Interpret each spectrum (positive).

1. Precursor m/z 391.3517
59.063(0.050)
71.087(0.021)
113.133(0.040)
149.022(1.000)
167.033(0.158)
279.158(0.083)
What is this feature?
Best ion formula, uncertain: C21H47N2O4+. Another ion of the same compound would help confirm this. Retention 138 s.

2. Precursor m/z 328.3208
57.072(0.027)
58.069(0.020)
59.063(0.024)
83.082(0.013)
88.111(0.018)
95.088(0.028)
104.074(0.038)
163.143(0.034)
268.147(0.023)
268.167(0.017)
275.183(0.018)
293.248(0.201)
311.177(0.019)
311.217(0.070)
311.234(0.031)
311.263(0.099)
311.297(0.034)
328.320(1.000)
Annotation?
Best ion formula, uncertain: C20H42NO2+. Retention 94 s.

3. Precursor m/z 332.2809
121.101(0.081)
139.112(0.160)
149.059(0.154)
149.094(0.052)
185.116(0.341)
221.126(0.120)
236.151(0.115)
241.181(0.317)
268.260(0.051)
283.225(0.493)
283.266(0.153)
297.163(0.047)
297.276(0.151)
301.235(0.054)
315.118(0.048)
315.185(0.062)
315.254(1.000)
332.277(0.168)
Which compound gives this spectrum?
Losses from the precursor: NH3 to 315.254. By mass alone: 121.101 C9H13+. Formula candidates: C18H38NO4+ 0.63. Retention 140 s.

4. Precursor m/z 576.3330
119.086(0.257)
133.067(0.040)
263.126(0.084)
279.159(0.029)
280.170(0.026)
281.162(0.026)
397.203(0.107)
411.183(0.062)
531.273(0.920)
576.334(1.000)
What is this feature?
Losses from the precursor: C2H7N to 531.273. By mass alone: 119.086 C9H11+. Formula candidates: C30H51NNaO6S+ 0.08. Retention 155 s.

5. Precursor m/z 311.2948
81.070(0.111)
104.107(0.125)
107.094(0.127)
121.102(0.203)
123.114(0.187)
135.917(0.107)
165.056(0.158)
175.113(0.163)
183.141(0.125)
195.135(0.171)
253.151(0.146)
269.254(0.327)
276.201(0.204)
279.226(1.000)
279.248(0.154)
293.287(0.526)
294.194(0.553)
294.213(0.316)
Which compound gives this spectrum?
Best ion formula, uncertain: C20H39O2+. Retention 145 s.

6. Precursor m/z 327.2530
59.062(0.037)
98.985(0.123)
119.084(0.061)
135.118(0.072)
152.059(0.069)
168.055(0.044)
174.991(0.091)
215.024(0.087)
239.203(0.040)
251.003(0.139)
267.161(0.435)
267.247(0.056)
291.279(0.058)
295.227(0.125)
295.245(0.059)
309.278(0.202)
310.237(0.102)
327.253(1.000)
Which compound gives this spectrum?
Losses from the precursor: CH4O to 295.227. Best ion formula, uncertain: C19H35O4+. The call may need more than this one scan. Retention 92 s.

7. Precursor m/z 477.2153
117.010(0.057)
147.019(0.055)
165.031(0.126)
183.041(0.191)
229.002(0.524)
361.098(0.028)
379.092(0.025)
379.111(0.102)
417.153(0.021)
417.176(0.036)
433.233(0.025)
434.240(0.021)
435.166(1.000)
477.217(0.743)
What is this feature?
Losses from the precursor: C3H6 to 435.166. Fragment formulas: 229.002 C5H11O6P2+, 165.031 C5H10O4P+. Best ion formula, uncertain: C22H39O7P2+. Retention 107 s.

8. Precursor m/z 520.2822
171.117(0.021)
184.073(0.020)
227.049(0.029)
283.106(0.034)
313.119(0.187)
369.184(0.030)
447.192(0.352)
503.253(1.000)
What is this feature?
Formula candidates: C28H43NO6P+ 0.32; C30H38N3O5+ 0.28. Retention 120 s.

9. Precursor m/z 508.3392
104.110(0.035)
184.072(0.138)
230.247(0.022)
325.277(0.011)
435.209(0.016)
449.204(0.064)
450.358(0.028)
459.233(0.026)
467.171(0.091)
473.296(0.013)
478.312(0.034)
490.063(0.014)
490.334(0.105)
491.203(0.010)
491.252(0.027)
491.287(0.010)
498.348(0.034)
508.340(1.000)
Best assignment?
Likely the lipid LPC 17:1 (C25H50NO7P, [M+H]+). Retention 95 s.

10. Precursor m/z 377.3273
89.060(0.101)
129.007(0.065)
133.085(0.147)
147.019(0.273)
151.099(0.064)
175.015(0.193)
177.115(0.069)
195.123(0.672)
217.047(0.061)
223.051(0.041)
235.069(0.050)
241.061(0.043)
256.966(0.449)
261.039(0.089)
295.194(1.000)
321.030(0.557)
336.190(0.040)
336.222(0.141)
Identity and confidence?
Best ion formula, uncertain: C21H45O5+. Retention 129 s.

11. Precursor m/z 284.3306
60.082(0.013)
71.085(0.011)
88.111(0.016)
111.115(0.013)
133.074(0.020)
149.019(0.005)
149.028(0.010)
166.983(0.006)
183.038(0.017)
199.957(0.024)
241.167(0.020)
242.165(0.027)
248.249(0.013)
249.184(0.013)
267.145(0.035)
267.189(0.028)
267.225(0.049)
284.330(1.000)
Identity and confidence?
By mass alone: 88.111 C5H14N+, 71.085 C5H11+. Retention 140 s.

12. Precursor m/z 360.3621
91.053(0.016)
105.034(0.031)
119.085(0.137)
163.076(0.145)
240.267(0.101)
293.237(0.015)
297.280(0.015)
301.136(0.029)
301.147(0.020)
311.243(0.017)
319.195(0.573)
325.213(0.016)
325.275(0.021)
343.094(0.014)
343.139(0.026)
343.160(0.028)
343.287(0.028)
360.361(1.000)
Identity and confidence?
Best ion formula, uncertain: C25H46N+. Retention 112 s.

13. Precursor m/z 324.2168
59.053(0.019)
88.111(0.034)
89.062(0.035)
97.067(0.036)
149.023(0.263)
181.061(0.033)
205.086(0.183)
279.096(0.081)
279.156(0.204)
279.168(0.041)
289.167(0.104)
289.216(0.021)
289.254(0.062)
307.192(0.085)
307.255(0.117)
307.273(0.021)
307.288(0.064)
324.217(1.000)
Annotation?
Best ion formula, uncertain: C18H30NO4+. This scan alone may not settle the call. Retention 94 s.

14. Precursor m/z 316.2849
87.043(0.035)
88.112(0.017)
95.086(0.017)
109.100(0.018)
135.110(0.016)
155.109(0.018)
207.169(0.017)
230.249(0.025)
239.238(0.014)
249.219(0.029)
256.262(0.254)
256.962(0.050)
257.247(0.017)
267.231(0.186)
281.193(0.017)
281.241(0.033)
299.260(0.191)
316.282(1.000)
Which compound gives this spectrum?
Losses from the precursor: C2H4O2 to 256.262. By mass alone: 95.086 C7H11+, 88.112 C5H14N+. Retention 117 s.

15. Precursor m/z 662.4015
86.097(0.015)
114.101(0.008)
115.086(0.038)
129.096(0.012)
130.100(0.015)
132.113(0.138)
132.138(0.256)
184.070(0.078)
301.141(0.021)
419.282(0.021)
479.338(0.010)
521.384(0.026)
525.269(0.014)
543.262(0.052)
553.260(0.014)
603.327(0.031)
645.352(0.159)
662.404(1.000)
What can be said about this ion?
Losses from the precursor: C3H9N to 603.327, C2H8NO4P to 521.384. By mass alone: 132.138 C7H18NO+, 132.113 C5H14N3O+, 115.086 C5H11N2O+. Retention 126 s.

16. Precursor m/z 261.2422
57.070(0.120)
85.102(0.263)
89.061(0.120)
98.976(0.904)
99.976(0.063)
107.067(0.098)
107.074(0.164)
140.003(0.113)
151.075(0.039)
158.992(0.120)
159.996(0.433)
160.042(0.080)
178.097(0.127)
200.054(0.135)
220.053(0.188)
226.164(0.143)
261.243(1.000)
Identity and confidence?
Best ion formula, uncertain: C15H33O3+. The call may need more than this one scan. Retention 96 s.

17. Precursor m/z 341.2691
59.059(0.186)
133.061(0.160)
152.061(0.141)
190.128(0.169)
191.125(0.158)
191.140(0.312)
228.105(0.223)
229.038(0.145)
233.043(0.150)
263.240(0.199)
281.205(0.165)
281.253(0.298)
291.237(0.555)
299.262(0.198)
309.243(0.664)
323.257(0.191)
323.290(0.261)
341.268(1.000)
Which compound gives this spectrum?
Losses from the precursor: H2O to 323.257, CH4O to 309.243. Best ion formula, uncertain: C20H37O4+. Retention 92 s.

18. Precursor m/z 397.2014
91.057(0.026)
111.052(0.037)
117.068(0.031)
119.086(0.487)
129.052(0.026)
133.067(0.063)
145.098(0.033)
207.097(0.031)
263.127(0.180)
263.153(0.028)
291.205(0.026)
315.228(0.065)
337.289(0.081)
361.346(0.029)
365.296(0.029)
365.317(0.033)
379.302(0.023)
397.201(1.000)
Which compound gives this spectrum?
Best ion formula, uncertain: C24H29O5+. This scan alone may not settle the call. Retention 158 s.

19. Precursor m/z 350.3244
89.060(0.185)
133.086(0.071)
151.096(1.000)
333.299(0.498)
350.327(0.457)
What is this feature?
Tentatively 2-[2-(2-tridecoxyethoxy)ethoxy]ethanol, CCCCCCCCCCCCCOCCOCCOCCO or a related isomer (C19H40O4, [M+NH4]+). Class: Organooxygen compounds. Retention 135 s.
Possible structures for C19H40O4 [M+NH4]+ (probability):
- 2-[2-(2-tridecoxyethoxy)ethoxy]ethanol, CCCCCCCCCCCCCOCCOCCOCCO, p=0.51
- not listed, p=0.49

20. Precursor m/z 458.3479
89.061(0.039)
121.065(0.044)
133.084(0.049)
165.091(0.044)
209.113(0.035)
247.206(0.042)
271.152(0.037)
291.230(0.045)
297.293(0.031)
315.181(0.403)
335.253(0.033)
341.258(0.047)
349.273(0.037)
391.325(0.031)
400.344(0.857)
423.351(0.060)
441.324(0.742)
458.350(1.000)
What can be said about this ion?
By mass alone: 121.065 C8H9O+. Retention 95 s.

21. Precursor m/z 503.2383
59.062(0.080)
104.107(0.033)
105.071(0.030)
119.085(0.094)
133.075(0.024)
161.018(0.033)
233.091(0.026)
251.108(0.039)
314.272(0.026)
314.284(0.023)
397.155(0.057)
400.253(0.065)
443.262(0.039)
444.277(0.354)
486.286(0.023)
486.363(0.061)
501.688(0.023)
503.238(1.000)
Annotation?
By mass alone: 133.075 C8H9N2+, 119.085 C9H11+, 104.107 C5H14NO+. Retention 97 s.

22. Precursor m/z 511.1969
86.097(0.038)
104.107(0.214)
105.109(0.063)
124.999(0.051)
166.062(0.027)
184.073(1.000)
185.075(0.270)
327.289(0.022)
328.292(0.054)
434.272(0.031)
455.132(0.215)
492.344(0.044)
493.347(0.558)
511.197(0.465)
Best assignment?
Losses from the precursor: C4H8 to 455.132. By mass alone: 104.107 C5H14NO+. Possible markers: 104.107 (choline). Retention 125 s.

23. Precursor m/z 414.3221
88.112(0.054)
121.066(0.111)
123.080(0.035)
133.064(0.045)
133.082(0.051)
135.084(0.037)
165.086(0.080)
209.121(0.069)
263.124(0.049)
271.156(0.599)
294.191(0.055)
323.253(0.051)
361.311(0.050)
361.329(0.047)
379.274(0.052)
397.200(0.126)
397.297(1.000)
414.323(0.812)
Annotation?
Ion formula C23H44NO5+; adduct and structure open. This scan alone may not settle the call. Retention 94 s.

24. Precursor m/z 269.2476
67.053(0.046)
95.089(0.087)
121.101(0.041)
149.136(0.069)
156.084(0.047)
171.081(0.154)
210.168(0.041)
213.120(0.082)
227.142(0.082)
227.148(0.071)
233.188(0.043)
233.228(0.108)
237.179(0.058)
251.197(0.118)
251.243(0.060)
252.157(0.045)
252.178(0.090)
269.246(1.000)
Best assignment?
Best ion formula, uncertain: C17H33O2+. The call may need more than this one scan. Retention 91 s.

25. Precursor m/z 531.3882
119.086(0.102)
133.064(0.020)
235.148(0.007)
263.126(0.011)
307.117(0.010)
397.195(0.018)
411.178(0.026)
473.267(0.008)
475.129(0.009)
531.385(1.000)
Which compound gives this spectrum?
Ion C27H56NaO8+, likely [M+Na]+ of C27H56O8; structure open. Class: Organooxygen compounds. Another ion of the same compound would help confirm this. Retention 118 s.

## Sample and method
Organism: Mus musculus
Health: muscular dystrophy model
Method: positive mode
Genotype: mdx/mTR mutant
Material: tibialis anterior skeletal muscle
Project: Metabolomics Workbench ST000753 - GNPS - Comparison of the metabolome and lipidome of wild type and mdx/mTR mice
Tags: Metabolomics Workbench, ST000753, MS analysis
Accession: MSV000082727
